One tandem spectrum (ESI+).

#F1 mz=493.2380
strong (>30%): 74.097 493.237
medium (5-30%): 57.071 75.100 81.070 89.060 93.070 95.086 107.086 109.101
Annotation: By mass alone: 109.101 C8H13+, 107.086 C8H11+, 95.086 C7H11+, 93.070 C7H9+, 89.060 C4H9O2+, 81.070 C6H9+, 74.097 C4H12N+. Tentative formulas, best first: C21H37N2O11+ (score 0.08, explains 78%). It comes off at 9.2 min.

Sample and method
Source given for the study: environmental samples
Instrument: Q Exactive HF
Preparation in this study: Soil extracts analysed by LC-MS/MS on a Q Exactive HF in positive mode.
Method: positive mode LC-MS/MS, Q Exactive HF
Setting: forest
Material: forest soil
Project: Tuebingen Forest Soil Meta-Metabolome
